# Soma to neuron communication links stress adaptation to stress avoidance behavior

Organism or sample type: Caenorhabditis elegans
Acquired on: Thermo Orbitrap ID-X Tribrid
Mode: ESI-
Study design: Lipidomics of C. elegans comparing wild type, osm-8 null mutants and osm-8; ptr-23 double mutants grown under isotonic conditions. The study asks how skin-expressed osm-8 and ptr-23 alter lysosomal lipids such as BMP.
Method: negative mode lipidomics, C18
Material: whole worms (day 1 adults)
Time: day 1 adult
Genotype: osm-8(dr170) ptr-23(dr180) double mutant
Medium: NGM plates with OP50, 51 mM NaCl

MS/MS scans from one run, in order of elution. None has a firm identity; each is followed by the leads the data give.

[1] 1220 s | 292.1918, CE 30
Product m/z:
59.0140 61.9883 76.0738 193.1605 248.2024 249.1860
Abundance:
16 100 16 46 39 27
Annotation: Ion formula probably C17H26NO3-. This scan alone may not settle the call. The spectrum may be mixed.
Peak formulas, by exact mass: 59.0140 = C2H3O2-; 193.1605 = C13H21O- loss of C4H5NO2; 248.2024 = C16H26NO- loss of CO2; 249.1860 = C16H25O2- loss of HNCO

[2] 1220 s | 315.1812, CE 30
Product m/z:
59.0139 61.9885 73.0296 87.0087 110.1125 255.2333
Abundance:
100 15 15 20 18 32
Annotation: Ion formula probably C16H27O6-. The spectrum may be mixed.
Peak formulas, by exact mass: 59.0139 = C2H3O2-; 73.0296 = C3H5O2-; 87.0087 = C3H3O3-

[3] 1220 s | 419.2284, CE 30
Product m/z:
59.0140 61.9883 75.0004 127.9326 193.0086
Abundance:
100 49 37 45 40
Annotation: Ion formula probably C20H35O9-. This scan alone may not settle the call. Much of the strong signal is not assigned to this ion. The spectrum may be mixed.

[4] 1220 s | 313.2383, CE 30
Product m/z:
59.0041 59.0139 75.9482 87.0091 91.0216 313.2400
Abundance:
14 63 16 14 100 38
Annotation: Ion formula probably C18H33O4-. The spectrum may be mixed.

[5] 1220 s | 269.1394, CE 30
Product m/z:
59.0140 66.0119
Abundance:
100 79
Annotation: Ion formula probably C14H21O5-. This scan alone may not settle the call. The spectrum may be mixed.
Peak formulas, by exact mass: 59.0140 = C2H3O2-; 66.0119 = C4H2O-•

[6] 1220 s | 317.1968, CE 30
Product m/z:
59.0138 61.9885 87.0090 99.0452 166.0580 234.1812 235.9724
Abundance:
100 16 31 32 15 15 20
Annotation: Ion formula probably C16H29O6-. The spectrum may be mixed.
Peak formulas, by exact mass: 59.0138 = C2H3O2-; 87.0090 = C3H3O3-; 99.0452 = C5H7O2-

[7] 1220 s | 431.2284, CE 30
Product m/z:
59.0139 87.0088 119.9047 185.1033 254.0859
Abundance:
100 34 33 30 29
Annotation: The ion is C21H35O9-. This scan alone may not settle the call. The spectrum may be mixed.
Peak formulas, by exact mass: 59.0139 = C2H3O2-; 87.0088 = C3H3O3-

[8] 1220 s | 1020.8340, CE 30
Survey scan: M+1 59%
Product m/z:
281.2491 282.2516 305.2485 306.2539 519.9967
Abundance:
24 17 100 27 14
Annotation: Ion formula probably C61H115NO8P-. This scan alone may not settle the call.
Peak formulas, by exact mass: 281.2491 = C18H33O2-; 305.2485 = C20H33O2-

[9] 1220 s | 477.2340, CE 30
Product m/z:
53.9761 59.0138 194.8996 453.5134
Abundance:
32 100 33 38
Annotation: Ion formula probably C22H37O11-. This scan alone may not settle the call. Much of the strong signal is not assigned to this ion. The spectrum may be mixed.

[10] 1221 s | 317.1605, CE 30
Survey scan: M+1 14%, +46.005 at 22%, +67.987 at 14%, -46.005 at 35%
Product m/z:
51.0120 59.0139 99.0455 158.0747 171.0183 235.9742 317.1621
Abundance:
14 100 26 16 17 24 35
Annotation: The ion is C15H25O7-. This scan alone may not settle the call.
Peak formulas, by exact mass: 59.0139 = C2H3O2-; 99.0455 = C5H7O2-; 317.1621 = C15H25O7- (precursor)

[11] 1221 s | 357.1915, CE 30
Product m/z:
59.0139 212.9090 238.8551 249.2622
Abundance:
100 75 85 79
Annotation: Ion formula probably C18H29O7-. Much of the strong signal is not assigned to this ion. The spectrum may be mixed.

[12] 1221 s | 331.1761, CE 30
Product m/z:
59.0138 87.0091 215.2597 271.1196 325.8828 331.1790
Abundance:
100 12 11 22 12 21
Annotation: Ion formula probably C16H27O7-. The spectrum may be mixed.
Peak formulas, by exact mass: 59.0138 = C2H3O2-; 87.0091 = C3H3O3-; 271.1196 = C13H19O6- loss of C3H8O; 331.1790 = C16H27O7- (precursor)

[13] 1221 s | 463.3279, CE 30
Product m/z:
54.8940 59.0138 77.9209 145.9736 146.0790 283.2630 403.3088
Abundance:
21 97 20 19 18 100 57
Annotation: Ion formula probably C24H47O8-. This ion alone may not settle the call. The spectrum may be mixed.

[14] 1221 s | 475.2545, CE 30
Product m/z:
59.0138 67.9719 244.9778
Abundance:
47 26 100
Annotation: Ion formula probably C23H39O10-. This ion alone may not settle the call. Much of the strong signal is not assigned to this ion. The spectrum may be mixed.

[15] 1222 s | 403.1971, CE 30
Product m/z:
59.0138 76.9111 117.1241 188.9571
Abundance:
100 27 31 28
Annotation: The ion is C19H31O9-. This scan alone may not settle the call. The spectrum may be mixed.
Peak formulas, by exact mass: 59.0138 = C2H3O2-

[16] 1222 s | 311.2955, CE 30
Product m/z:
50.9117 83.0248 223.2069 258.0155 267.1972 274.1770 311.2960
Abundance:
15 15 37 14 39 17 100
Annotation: Ion formula probably C20H39O2-. The spectrum may be mixed.

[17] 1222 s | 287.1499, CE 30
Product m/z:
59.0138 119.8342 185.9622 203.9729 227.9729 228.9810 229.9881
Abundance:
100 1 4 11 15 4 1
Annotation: Ion formula probably C14H23O6-. The spectrum may be mixed.
Peak formulas, by exact mass: 59.0138 = C2H3O2-

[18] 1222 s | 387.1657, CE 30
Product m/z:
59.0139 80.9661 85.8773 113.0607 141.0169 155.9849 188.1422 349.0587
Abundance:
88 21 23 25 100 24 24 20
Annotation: Ion formula probably C18H27O9-. This scan alone may not settle the call. Much of the strong signal is not assigned to this ion. The spectrum may be mixed.

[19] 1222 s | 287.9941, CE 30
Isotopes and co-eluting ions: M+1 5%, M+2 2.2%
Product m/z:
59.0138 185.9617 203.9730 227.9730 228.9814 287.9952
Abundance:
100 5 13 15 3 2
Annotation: Losses from the precursor: C2H4O2 to 227.9730. Candidate ion formulas, none certain: C8H8N3O5P2-, score 0.54; C6H11NO8PS-, score 0.12. Top candidate: [M-H]- of C8H9N3O5P2. Assuming C8H8N3O5P2-: fragments: 227.9730 C6H4N3O3P2-, 203.9730 C4H4N3O3P2-, 59.0138 C2H3O2-. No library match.
